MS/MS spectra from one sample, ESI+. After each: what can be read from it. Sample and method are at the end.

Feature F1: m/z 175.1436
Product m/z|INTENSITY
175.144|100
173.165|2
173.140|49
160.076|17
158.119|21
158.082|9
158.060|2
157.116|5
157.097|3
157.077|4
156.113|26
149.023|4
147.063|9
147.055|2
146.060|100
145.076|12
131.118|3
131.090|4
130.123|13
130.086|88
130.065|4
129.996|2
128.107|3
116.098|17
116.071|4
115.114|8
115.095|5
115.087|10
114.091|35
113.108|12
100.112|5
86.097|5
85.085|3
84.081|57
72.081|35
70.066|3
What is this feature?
C8H19N2O2+; most likely C8H18N2O2 as [M+H]+. No structure assigned. The spectrum may be mixed. Observed at 13.6 min. CE 30.

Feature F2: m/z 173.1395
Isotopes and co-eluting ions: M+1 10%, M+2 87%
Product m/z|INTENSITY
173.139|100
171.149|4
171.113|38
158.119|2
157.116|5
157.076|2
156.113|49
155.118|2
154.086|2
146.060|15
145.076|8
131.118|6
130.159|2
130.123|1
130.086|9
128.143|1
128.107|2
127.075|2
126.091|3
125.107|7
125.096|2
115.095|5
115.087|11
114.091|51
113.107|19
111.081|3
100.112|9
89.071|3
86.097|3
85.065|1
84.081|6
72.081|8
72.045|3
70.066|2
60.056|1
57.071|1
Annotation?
[M+H]+ of C7H16N4O; a weak lead is Acetylagmatine, CC(=O)NCCCCNC(=N)N or something close to it. Estimated probability 0.51. Observed at 13.7 min. CE 30.
Peak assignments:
- 72.045: C3H6NO+
- 72.081: C4H10N+
- 84.081: C5H10N+ loss of C2H7N3O
- 86.097: C5H12N+ loss of C2H5N3O
- 89.071: C3H9N2O+ loss of C4H8N2
- 100.112: C6H14N+ loss of CH3N3O
- 113.107: C6H13N2+ loss of CH4N2O
- 114.091: C6H12NO+ loss of CH5N3
- 115.087: C5H11N2O+ loss of C2H6N2
- 131.118: C6H15N2O+ loss of CH2N2
- 156.113: C7H14N3O+ loss of NH3
- 173.139: C7H17N4O+ precursor
Chance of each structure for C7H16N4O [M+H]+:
- Acetylagmatine, CC(=O)NCCCCNC(=N)N: 27%
- other: 73%

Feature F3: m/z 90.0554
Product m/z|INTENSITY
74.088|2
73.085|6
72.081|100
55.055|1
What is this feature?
Composition C3H8NO2+; not identified further. Much of the strong signal is not assigned to this ion. The spectrum may be mixed. Observed at 13.6 min. CE 30.

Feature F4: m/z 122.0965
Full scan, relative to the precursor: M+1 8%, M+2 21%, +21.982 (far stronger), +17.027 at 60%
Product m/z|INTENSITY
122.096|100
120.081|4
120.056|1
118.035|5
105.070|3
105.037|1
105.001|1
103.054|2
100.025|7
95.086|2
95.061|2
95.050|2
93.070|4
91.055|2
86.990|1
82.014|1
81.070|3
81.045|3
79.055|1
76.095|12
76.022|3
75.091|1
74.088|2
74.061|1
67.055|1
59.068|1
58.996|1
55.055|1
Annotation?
Ion formula probably C8H12N+. This ion alone may not settle the call. Observed at 13.5 min. CE 30.

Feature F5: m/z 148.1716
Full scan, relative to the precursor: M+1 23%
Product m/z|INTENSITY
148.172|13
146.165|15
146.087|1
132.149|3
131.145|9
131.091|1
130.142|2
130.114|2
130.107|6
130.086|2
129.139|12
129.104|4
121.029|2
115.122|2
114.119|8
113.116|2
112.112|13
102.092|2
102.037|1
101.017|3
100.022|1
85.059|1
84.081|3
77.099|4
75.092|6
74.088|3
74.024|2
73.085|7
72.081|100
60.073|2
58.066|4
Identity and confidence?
Tentatively spermidine, NCCCCNCCCN (C7H19N3, [M+H]+). Class: Organonitrogen compounds. The selected precursor is its M+2 isotope peak. Estimated probability 0.68. Observed at 13.4 min. CE 30.

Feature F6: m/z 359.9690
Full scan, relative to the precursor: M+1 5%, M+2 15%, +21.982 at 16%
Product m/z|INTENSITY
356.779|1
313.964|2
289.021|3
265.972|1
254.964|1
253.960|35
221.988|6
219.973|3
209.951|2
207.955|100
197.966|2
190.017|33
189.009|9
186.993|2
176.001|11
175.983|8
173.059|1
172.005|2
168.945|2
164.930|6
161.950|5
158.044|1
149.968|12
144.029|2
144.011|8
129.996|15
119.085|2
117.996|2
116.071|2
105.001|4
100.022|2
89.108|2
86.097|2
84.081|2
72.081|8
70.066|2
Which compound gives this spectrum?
By mass alone: 72.081 C4H10N+. Ranked ion formulas (unconfirmed): C8H10NO11S2+, score 0.30; C8H12NO9P2S+, score 0.08. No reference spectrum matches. Observed at 13.5 min. CE 30.

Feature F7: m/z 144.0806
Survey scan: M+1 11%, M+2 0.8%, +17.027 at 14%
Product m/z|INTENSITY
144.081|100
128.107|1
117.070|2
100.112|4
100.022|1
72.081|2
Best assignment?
Composition C10H10N+; not identified further. Observed at 13.4 min. CE 30.

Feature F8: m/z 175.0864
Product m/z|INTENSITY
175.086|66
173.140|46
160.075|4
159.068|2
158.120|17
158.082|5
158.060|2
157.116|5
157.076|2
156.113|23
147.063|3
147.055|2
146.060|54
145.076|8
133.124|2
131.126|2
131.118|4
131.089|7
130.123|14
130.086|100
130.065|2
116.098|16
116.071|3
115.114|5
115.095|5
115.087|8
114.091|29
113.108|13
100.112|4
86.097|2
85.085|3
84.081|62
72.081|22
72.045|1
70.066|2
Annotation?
Ion formula probably C10H11N2O+. The spectrum may be mixed. Observed at 13.7 min. CE 30.

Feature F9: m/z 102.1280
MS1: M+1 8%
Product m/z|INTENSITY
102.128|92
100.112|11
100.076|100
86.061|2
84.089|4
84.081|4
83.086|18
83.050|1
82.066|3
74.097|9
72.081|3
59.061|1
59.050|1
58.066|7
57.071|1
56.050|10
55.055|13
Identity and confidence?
Ion formula probably C6H16N+. Observed at 13.7 min. CE 30.

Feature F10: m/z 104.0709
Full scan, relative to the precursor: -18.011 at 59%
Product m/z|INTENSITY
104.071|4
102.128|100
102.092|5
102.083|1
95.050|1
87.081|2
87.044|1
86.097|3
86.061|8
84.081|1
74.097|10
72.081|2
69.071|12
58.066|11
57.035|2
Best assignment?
Ion formula probably C4H10NO2+. Much of the strong signal is not assigned to this ion. Observed at 13.7 min. CE 30.

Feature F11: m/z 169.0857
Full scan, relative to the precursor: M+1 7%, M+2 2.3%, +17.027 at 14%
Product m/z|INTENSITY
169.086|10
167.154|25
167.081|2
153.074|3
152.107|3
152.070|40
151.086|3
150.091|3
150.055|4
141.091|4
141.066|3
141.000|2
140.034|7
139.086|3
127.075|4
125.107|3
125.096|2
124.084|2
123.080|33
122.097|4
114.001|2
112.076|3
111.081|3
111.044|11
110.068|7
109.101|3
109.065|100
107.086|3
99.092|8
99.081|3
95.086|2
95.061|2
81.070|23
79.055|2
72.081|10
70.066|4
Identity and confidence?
C9H13O3+; most likely C9H12O3 as [M+H]+. No structure assigned. Estimated probability 0.89. Observed at 13.6 min. CE 30.
Peak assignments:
- 81.070: C6H9+ loss of C3H4O3
- 109.065: C7H9O+ loss of C2H4O2
- 111.044: C6H7O2+ loss of C3H6O
- 123.080: C8H11O+ loss of CH2O2
- 141.091: C8H13O2+ loss of CO
- 169.086: C9H13O3+ precursor

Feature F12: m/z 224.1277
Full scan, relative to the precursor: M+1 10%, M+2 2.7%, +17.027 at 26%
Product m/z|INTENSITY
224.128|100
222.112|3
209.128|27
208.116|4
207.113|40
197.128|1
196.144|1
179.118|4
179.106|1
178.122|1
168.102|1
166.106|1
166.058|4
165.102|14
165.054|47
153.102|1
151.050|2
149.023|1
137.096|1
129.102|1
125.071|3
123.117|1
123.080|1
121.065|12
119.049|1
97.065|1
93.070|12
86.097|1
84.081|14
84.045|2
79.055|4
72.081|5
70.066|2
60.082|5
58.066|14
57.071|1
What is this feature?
Ion formula probably C12H18NO3+. This scan alone may not settle the call. Estimated probability 0.81. Observed at 13.5 min. CE 30.
Peak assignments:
- 58.066: C3H8N+
- 60.082: C3H10N+
- 72.081: C4H10N+
- 79.055: C6H7+
- 84.081: C5H10N+
- 93.070: C7H9+
- 121.065: C8H9O+
- 165.054: C9H9O3+ loss of C3H9N
- 224.128: C12H18NO3+ precursor

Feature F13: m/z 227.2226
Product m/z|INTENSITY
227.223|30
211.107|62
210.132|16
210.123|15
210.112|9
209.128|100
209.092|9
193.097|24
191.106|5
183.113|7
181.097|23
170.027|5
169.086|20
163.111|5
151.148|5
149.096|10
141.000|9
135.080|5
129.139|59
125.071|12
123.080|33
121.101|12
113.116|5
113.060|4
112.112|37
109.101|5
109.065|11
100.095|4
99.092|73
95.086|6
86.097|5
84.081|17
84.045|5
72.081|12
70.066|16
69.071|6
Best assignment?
By mass alone: 129.139 C7H17N2+, 112.112 C7H14N+, 99.092 C5H11N2+, 84.081 C5H10N+, 72.081 C4H10N+, 70.066 C4H8N+. Often a marker: 84.081 (lysine or pipecolate immonium), 70.066 (proline immonium); isomers are possible. No formula scored well. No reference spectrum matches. The spectrum may be mixed. Observed at 13.5 min. CE 30.

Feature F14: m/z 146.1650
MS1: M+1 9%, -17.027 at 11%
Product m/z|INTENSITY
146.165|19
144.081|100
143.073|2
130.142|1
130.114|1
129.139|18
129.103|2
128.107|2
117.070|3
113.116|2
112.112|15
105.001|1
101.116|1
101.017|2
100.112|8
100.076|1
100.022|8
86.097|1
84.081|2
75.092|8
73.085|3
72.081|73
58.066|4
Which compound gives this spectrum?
Tentatively spermidine, NCCCCNCCCN (C7H19N3, [M+H]+). Observed at 13.4 min. CE 30.

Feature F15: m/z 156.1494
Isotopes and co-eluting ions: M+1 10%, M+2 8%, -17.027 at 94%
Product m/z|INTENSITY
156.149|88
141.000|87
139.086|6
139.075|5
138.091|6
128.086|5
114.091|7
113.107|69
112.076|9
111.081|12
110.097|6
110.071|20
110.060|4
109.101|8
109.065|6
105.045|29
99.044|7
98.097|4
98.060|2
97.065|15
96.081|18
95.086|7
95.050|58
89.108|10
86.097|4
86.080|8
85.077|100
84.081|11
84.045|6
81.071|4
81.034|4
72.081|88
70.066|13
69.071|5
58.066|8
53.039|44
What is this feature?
Ion formula probably C8H18N3+. Estimated probability 0.80. Observed at 13.7 min. CE 30.
Peak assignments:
- 53.039: C4H5+
- 58.066: C3H8N+ loss of C5H10N2
- 69.071: C5H9+ loss of C3H9N3
- 70.066: C4H8N+ loss of C4H10N2
- 72.081: C4H10N+ loss of C4H8N2
- 84.081: C5H10N+ loss of C3H8N2
- 85.077: C4H9N2+ loss of C4H9N
- 86.097: C5H12N+ loss of C3H6N2
- 89.108: C4H13N2+ loss of C4H5N
- 95.086: C7H11+ loss of CH7N3
- 96.081: C6H10N+ loss of C2H8N2
- 98.097: C6H12N+ loss of C2H6N2
- 110.097: C7H12N+ loss of CH6N2
- 113.107: C6H13N2+ loss of C2H5N
- 156.149: C8H18N3+ precursor

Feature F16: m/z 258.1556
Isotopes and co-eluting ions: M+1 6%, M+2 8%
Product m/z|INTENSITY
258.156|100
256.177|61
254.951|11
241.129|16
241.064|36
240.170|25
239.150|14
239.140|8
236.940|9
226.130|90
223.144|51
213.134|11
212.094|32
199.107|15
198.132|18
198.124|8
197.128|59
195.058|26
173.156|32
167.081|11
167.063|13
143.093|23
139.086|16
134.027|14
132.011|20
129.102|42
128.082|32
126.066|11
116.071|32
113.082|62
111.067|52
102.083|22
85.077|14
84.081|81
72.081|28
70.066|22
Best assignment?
Ion formula probably C10H20N5O3+. This spectrum alone may not be enough to confirm it. Estimated probability 0.72. Observed at 13.6 min. CE 30.
Peak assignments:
- 70.066: C4H8N+
- 72.081: C4H10N+
- 84.081: C5H10N+
- 85.077: C4H9N2+
- 111.067: C4H7N4+
- 113.082: C4H9N4+
- 116.071: C5H10NO2+
- 126.066: C5H8N3O+
- 128.082: C5H10N3O+
- 129.102: C6H13N2O+
- 139.086: C7H11N2O+
- 143.093: C5H11N4O+
- 167.081: C8H11N2O2+ loss of C2H9N3O
- 198.124: C9H16N3O2+ loss of CH4N2O
- 199.107: C9H15N2O3+ loss of CH5N3
- 213.134: C9H17N4O2+ loss of CH3NO
- 223.144: C10H17N5O+•
- 226.130: C9H16N5O2+ loss of CH4O
- 241.129: C10H17N4O3+ loss of NH3
- 258.156: C10H20N5O3+ precursor

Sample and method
Organism or sample type: Mus musculus gut microbiota
Mass spectrometer: Thermo Q Exactive Orbitrap
Run details: treatment: 13C-cellulose; material: culture medium of fecal microbiota; time: 24 h; method: HILIC positive mode; dose: 4 g/L; matrix: Media
Project: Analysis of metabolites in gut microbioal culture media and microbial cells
